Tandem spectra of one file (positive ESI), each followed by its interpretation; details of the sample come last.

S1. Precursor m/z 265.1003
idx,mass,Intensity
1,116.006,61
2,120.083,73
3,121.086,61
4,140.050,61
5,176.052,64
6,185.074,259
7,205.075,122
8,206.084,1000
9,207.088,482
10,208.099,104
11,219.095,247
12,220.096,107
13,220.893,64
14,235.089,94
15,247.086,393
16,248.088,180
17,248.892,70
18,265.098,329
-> Tentative composition C16H13N2O2+. This scan alone may not settle the call. RT 1095 s.
Ranked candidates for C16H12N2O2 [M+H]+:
  [2-(9H-pyrido[3,4-b]indol-1-yl)furan-3-yl]methanol, OCc1ccoc1-c1nccc2c1[nH]c1ccccc12, p=0.14
  Perlolyrine, OCc1ccc(-c2nccc3c2[nH]c2ccccc23)o1, p=0.14
  OCc1ccc(-c2nccc3[nH]c4ccccc4c23)o1, p=0.04
  something else, p=0.68

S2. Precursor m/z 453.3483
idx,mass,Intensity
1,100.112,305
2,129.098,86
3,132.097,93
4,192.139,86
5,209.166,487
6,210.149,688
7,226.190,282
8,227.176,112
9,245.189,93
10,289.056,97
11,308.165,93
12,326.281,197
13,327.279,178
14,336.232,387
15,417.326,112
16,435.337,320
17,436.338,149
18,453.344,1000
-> Composition C24H45N4O4+; not identified further. Likely class: Lactams. This scan alone may not settle the call. RT 1096 s.

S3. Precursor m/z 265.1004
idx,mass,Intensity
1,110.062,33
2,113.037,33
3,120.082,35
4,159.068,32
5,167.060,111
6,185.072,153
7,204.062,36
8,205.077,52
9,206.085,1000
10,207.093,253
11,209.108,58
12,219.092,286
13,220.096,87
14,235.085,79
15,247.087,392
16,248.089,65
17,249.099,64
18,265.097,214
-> Main product ions: 247.087 C16H11N2O+, 219.092 C15H11N2+, 207.093 C14H11N2+. [M+H]+ of C16H12N2O2, probably Perlolyrine, OCc1ccc(-c2nccc3c2[nH]c2ccccc23)o1. RT 1098 s.
Ranked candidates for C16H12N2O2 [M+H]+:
  Perlolyrine, OCc1ccc(-c2nccc3c2[nH]c2ccccc23)o1, p=0.73
  something else, p=0.27

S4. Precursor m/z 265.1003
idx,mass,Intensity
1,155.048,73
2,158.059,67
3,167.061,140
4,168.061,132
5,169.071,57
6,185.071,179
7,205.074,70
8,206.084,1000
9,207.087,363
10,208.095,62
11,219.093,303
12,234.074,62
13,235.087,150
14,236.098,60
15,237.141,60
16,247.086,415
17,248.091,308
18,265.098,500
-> Fragments: 247.086 C16H11N2O+, 235.087 C15H11N2O+, 219.093 C15H11N2+, 185.071 C11H9N2O+, 167.061 C11H7N2+, 155.048 C11H7O+. [M+H]+ of C16H12N2O2, probably Perlolyrine, OCc1ccc(-c2nccc3c2[nH]c2ccccc23)o1. RT 1101 s.
Ranked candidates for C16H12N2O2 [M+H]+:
  Perlolyrine, OCc1ccc(-c2nccc3c2[nH]c2ccccc23)o1, p=0.71
  something else, p=0.29

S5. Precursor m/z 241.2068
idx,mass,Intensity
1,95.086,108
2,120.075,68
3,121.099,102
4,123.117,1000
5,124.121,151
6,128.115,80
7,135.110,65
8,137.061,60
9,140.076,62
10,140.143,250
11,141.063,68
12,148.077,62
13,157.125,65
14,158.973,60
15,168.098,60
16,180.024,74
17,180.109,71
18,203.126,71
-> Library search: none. No confident formula. RT 1103 s.

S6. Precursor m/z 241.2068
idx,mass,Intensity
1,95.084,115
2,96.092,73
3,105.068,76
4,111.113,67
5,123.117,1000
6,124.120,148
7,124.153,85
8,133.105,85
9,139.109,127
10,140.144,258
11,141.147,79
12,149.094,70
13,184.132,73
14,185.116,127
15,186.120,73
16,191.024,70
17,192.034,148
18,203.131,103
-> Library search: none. No confident formula. RT 1104 s.

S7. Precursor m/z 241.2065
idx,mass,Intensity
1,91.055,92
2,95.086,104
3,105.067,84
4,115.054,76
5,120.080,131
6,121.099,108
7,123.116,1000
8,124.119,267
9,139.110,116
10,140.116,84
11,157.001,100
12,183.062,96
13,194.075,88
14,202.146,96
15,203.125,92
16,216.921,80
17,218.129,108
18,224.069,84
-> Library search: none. No confident formula. RT 1106 s.

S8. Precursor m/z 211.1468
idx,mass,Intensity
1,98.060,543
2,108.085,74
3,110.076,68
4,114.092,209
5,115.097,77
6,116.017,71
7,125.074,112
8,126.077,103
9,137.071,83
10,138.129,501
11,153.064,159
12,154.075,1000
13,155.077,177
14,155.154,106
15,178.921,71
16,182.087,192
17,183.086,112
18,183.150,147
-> Tentatively Cyclo(proline-leucine), CC(C)CC1NC(=O)C2CCCN2C1=O or a related isomer (C11H18N2O2, [M+H]+). RT 1115 s.
Ranked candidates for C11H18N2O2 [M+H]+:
  Cyclo(proline-leucine), CC(C)CC1NC(=O)C2CCCN2C1=O, p=0.58
  something else, p=0.42

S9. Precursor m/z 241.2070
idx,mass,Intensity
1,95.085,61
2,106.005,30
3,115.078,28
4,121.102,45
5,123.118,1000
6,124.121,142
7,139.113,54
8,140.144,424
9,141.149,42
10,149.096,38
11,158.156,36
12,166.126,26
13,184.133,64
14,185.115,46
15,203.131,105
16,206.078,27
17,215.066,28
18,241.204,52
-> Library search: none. No confident formula. RT 1119 s.

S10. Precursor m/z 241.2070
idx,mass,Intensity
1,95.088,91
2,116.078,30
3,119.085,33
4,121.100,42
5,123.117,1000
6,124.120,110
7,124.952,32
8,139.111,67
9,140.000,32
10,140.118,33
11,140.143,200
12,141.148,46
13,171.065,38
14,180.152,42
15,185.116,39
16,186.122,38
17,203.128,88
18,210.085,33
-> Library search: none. No confident formula. RT 1120 s.

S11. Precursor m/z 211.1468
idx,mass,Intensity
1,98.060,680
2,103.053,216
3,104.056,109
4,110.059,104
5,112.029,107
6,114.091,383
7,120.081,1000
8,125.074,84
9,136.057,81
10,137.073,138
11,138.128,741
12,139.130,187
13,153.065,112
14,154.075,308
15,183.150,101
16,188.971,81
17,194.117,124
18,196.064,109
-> [M+H]+ of C11H18N2O2; probably Cyclo(proline-leucine), CC(C)CC1NC(=O)C2CCCN2C1=O or a near isomer. This scan alone may not settle the call. RT 1143 s.
Ranked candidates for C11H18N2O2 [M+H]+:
  Cyclo(proline-leucine), CC(C)CC1NC(=O)C2CCCN2C1=O, p=0.30
  something else, p=0.70

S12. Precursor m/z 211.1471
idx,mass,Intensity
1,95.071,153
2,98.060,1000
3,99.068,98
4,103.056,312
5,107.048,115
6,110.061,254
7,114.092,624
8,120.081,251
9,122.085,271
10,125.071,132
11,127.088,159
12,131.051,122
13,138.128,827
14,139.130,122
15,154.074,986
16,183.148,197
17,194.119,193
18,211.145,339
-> Assigned ions: 138.128 C9H16N+, 114.092 C6H12NO+, 98.060 C5H8NO+. [M+H]+ of C11H18N2O2; probably Cyclo(proline-leucine), CC(C)CC1NC(=O)C2CCCN2C1=O or a near isomer. RT 1148 s.
Ranked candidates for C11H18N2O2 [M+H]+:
  Cyclo(proline-leucine), CC(C)CC1NC(=O)C2CCCN2C1=O, p=0.33
  something else, p=0.67

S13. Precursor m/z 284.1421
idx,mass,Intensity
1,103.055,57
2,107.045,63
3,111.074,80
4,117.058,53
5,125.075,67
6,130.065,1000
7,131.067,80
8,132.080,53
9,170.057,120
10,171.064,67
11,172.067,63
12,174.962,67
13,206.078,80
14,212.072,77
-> Likely formula C16H17N3O2 ([M+H]+, ion C16H18N3O2+). This scan alone may not settle the call. RT 1220 s.
Ranked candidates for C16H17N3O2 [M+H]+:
  cyclo(L-Trp-L-Pro), O=C1NC(Cc2c[nH]c3ccccc23)C(=O)N2CCCC12, p=0.13
  something else, p=0.87

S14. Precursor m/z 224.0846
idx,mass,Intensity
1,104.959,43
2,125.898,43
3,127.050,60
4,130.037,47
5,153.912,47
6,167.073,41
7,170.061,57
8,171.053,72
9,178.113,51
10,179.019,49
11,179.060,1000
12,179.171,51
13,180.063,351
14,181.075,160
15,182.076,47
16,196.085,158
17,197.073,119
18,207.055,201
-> [M+H]+ of C13H9N3O, probably phenazine-1-carboxamide, NC(=O)c1cccc2nc3ccccc3nc12. This scan alone may not settle the call. RT 1380 s.
Ranked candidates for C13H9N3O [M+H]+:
  phenazine-1-carboxamide, NC(=O)c1cccc2nc3ccccc3nc12, p=0.90
  something else, p=0.10

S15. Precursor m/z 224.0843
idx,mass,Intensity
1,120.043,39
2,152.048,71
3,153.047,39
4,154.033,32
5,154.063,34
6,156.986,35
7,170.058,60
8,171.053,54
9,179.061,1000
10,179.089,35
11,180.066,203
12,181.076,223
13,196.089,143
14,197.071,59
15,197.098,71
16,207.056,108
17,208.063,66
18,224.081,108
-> [M+H]+ of C13H9N3O, probably phenazine-1-carboxamide, NC(=O)c1cccc2nc3ccccc3nc12. This scan alone may not settle the call. RT 1381 s.
Ranked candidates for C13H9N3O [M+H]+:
  phenazine-1-carboxamide, NC(=O)c1cccc2nc3ccccc3nc12, p=0.90
  something else, p=0.10

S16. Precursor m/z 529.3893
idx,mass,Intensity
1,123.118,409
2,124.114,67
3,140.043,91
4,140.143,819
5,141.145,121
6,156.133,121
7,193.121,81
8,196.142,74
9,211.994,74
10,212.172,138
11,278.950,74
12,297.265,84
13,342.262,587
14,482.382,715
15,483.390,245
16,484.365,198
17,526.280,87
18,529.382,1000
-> Tentative composition C28H53N2O7+. RT 1384 s.

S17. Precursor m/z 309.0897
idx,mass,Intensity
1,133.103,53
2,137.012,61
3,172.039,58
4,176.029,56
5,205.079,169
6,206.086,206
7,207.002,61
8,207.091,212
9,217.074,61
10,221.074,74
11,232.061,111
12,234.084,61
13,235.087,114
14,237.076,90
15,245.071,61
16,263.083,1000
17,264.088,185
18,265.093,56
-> [M+H]+ of C17H12N2O4, probably Flazin, O=C(O)c1cc2c([nH]c3ccccc32)c(-c2ccc(CO)o2)n1. RT 1403 s.
Ranked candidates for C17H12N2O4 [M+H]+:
  Flazin, O=C(O)c1cc2c([nH]c3ccccc32)c(-c2ccc(CO)o2)n1, p=0.79
  something else, p=0.21

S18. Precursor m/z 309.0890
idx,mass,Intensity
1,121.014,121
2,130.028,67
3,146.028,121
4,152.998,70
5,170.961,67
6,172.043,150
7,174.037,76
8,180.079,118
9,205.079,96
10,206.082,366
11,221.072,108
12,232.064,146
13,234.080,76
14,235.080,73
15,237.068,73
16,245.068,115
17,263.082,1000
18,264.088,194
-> [M+H]+ of C17H12N2O4, probably Flazin, O=C(O)c1cc2c([nH]c3ccccc32)c(-c2ccc(CO)o2)n1. RT 1406 s.
Ranked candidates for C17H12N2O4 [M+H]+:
  Flazin, O=C(O)c1cc2c([nH]c3ccccc32)c(-c2ccc(CO)o2)n1, p=0.77
  something else, p=0.23

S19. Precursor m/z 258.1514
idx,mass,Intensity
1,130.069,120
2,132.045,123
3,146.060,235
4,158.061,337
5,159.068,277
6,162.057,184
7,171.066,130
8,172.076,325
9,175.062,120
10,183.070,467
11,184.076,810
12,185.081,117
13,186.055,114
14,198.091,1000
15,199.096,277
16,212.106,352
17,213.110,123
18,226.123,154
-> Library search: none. No confident formula. Mass differences fit CH4O to 226.123, C2H6O to 212.106. RT 1526 s.

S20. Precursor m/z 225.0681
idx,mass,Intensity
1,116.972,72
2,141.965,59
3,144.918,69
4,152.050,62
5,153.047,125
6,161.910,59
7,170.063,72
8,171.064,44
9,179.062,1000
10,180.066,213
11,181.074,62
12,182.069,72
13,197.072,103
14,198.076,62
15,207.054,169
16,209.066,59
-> phenazine-1-carboxylic acid, O=C(O)c1cccc2nc3ccccc3nc12; C13H8N2O2, [M+H]+. No standard was run. This scan alone may not settle the call. RT 1561 s.
Ranked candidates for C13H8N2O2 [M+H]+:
  phenazine-1-carboxylic acid, O=C(O)c1cccc2nc3ccccc3nc12, p=0.90
  something else, p=0.10

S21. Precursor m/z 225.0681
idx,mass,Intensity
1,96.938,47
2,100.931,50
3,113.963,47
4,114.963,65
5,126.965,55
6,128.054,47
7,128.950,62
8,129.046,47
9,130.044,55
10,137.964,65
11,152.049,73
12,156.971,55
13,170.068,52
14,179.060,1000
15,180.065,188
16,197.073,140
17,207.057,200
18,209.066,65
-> [M+H]+ of C13H8N2O2, probably phenazine-1-carboxylic acid, O=C(O)c1cccc2nc3ccccc3nc12. This scan alone may not settle the call. RT 1562 s.
Ranked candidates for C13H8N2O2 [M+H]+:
  phenazine-1-carboxylic acid, O=C(O)c1cccc2nc3ccccc3nc12, p=0.89
  something else, p=0.11

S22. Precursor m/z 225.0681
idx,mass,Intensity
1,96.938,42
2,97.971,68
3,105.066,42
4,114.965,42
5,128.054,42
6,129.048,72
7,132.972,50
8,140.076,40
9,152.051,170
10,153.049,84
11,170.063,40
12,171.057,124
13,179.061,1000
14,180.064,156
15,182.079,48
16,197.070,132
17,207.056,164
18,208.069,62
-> phenazine-1-carboxylic acid, O=C(O)c1cccc2nc3ccccc3nc12; C13H8N2O2, [M+H]+. No standard was run. This scan alone may not settle the call. RT 1564 s.
Ranked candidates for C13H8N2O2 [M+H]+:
  phenazine-1-carboxylic acid, O=C(O)c1cccc2nc3ccccc3nc12, p=0.90
  something else, p=0.10

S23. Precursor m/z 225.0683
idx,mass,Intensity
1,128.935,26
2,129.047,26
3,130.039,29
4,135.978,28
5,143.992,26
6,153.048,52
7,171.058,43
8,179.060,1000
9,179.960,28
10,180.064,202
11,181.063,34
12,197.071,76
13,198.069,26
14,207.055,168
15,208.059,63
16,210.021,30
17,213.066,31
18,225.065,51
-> [M+H]+ of C13H8N2O2, probably phenazine-1-carboxylic acid, O=C(O)c1cccc2nc3ccccc3nc12. This scan alone may not settle the call. RT 1567 s.
Ranked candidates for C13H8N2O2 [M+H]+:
  phenazine-1-carboxylic acid, O=C(O)c1cccc2nc3ccccc3nc12, p=0.89
  something else, p=0.11

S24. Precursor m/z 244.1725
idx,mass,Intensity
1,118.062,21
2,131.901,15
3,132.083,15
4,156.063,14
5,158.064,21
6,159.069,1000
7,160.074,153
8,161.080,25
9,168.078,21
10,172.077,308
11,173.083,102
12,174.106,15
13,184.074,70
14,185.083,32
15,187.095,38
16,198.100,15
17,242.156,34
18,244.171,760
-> [M+H]+ of C16H21NO, probably HHQ, CCCCCCCc1cc(=O)c2ccccc2[nH]1. Likely class: Quinolines and derivatives. This scan alone may not settle the call. RT 1578 s.
Ranked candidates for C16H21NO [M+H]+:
  HHQ, CCCCCCCc1cc(=O)c2ccccc2[nH]1, p=0.80
  something else, p=0.20

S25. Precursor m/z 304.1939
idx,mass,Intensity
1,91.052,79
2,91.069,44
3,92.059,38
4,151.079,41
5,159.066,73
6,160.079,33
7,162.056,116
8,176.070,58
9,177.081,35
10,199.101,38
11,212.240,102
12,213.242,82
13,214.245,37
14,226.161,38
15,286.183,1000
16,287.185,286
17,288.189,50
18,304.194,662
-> Tentative composition C18H26NO3+. RT 1579 s.

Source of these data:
Sample origin: Pseudomonas aeruginosa
Acquired on: maXis
Preparation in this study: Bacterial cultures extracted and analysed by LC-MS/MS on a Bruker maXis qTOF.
Treatment: Pseudomonas quinolone signal
Strain: PAO1 phzF2 transposon mutant
Genotype: phzF2 transposon insertion mutant
Title: Paeruginosa PAO1 - PhzF2 metabolomics
